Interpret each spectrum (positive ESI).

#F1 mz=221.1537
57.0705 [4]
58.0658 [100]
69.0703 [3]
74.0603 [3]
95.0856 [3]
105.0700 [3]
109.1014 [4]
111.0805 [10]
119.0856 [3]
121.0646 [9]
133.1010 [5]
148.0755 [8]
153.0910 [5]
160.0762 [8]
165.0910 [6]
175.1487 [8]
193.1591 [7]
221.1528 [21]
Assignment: Best ion formula, uncertain: C14H21O2+. The spectrum may be mixed. Retention 4 s. Energy setting: 40.

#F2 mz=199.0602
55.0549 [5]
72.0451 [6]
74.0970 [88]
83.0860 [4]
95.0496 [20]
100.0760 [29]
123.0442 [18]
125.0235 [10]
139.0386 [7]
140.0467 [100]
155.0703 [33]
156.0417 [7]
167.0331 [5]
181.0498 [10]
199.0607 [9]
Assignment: [M+H]+ of C9H10O5, probably Syringic acid, COc1cc(C(=O)O)cc(OC)c1O. Likely class: Benzene and substituted derivatives. Estimated probability 0.76. The spectrum may be mixed. Retention 4 s. Energy setting: 40.
Structure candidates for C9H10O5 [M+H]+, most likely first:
Syringic acid, COc1cc(C(=O)O)cc(OC)c1O, p=76%
3-Hydroxy-4,5-dimethoxybenzoic acid, COc1cc(C(=O)O)cc(O)c1OC, p=5%
other, p=19%
Peak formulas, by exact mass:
55.0549 C4H7+ (C5H4O5 lost)
83.0860 C6H11+ (C3O5 lost)
95.0496 C6H7O+ (C3H4O4 lost)
123.0442 C7H7O2+ (C2H4O3 lost)
125.0235 C6H5O3+ (C3H6O2 lost)
139.0386 C7H7O3+ (C2H4O2 lost)
140.0467 C7H8O3+•
155.0703 C8H11O3+ (CO2 lost)
181.0498 C9H9O4+ (H2O lost)
199.0607 precursor

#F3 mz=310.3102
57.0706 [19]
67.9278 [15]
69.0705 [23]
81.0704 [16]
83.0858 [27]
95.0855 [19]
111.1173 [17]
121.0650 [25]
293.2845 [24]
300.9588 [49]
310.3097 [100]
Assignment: The ion is C20H40NO+. Estimated probability 0.99. Retention 5 s. Energy setting: 40.
Peak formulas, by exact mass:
57.0706 C4H9+
69.0705 C5H9+
81.0704 C6H9+
83.0858 C6H11+
95.0855 C7H11+
111.1173 C8H15+ (C12H25NO lost)
293.2845 C20H37O+ (NH3 lost)
310.3097 precursor

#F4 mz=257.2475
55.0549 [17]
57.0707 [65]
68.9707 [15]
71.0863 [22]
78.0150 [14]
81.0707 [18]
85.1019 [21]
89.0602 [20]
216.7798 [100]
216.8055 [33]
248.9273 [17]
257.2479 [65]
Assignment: Likely formula C16H32O2 ([M+H]+, ion C16H33O2+). Retention 5 s. Energy setting: 40.

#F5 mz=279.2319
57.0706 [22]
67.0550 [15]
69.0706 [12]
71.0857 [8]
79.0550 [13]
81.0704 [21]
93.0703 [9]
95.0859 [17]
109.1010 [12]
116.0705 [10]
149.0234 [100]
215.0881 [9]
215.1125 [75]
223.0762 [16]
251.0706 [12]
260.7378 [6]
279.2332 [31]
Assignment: The ion is C18H31O2+. Much of the strong signal is not assigned to this ion. The spectrum may be mixed. Retention 5 s. Energy setting: 40.

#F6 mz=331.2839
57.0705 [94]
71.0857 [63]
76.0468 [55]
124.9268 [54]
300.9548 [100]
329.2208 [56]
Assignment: Best ion formula, uncertain: C19H39O4+. Much of the strong signal is not assigned to this ion. Retention 6 s. Energy setting: 40.

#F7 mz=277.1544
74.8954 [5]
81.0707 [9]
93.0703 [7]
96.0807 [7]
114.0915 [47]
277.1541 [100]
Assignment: Best ion formula, uncertain: C15H21N2O3+. Estimated probability 0.52. The spectrum may be mixed. Retention 6 s. Energy setting: 40.
Peak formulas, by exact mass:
81.0707 C6H9+ (C9H12N2O3 lost)
93.0703 C7H9+ (C8H12N2O3 lost)
96.0807 C6H10N+ (C9H11NO3 lost)
114.0915 C6H12NO+ (C9H9NO2 lost)
277.1541 precursor

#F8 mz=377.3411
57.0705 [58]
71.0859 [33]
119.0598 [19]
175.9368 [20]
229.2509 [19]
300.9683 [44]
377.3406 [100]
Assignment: Best ion formula, uncertain: C25H45O2+. Retention 6 s. Energy setting: 40.

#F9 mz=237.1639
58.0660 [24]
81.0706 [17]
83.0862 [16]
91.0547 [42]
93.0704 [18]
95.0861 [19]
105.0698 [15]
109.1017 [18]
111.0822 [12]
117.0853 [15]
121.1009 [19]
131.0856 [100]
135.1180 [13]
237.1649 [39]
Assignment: Best ion formula, uncertain: C18H21+. This scan alone may not settle the call. Estimated probability 0.84. The spectrum may be mixed. Retention 6 s. Energy setting: 40.
Peak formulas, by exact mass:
81.0706 C6H9+ (C12H12 lost)
83.0862 C6H11+ (C12H10 lost)
91.0547 C7H7+ (C11H14 lost)
93.0704 C7H9+ (C11H12 lost)
95.0861 C7H11+ (C11H10 lost)
105.0698 C8H9+ (C10H12 lost)
109.1017 C8H13+ (C10H8 lost)
121.1009 C9H13+ (C9H8 lost)
131.0856 C10H11+ (C8H10 lost)
135.1180 C10H15+ (C8H6 lost)
237.1649 precursor

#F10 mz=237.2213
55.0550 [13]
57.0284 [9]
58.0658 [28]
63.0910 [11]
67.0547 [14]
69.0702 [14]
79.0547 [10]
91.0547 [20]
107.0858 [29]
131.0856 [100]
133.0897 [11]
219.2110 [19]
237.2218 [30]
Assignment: Best ion formula, uncertain: C16H29O+. The spectrum may be mixed. Retention 7 s. Energy setting: 40.

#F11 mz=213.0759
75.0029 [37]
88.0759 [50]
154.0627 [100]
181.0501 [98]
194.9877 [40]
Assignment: Likely formula C10H12O5 ([M+H]+, ion C10H13O5+). Estimated probability 0.74. The spectrum may be mixed. Retention 7 s. Energy setting: 40.
Structure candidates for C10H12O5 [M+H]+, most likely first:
Methyl syringate, COC(=O)c1cc(OC)c(O)c(OC)c1, p=41%
3,4,5-Trimethoxybenzoic acid, COc1cc(C(=O)O)cc(OC)c1OC, p=6%
COC(=O)c1cc(O)c(OC)c(OC)c1, p=5%
other, p=48%
Peak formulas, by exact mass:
154.0627 C8H10O3+•
181.0501 C9H9O4+ (CH4O lost)

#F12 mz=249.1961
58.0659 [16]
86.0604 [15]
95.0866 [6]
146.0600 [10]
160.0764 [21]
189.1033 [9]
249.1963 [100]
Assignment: Best ion formula, uncertain: C15H25N2O+. This scan alone may not settle the call. The spectrum may be mixed. Retention 8 s. Energy setting: 40.

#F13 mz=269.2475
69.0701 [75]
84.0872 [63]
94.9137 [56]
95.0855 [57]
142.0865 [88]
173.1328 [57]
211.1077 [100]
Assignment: Best ion formula, uncertain: C17H33O2+. Much of the strong signal is not assigned to this ion. The spectrum may be mixed. Retention 8 s. Energy setting: 40.

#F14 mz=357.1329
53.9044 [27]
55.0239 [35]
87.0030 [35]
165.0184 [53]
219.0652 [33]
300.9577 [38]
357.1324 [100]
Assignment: Best ion formula, uncertain: C20H21O6+. The spectrum may be mixed. Retention 9 s. Energy setting: 40.

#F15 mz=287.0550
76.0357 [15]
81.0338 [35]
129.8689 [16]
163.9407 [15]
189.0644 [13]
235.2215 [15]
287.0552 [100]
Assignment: Best ion formula, uncertain: C15H11O6+. The spectrum may be mixed. Retention 11 s. Energy setting: 40.

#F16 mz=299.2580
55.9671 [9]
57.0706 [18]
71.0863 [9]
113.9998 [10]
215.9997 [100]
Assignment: Best ion formula, uncertain: C18H35O3+. The spectrum may be mixed. Retention 12 s. Energy setting: 40.

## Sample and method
Species: Triticum aestivum
Acquired on: Thermo Q Exactive HF-X Orbitrap
Sample: strain: Zhoumai 22; material: grain; extract: 80% methanol; method: positive polarity, C18; sample source: wheat grains; cultivar: ZM22
Study: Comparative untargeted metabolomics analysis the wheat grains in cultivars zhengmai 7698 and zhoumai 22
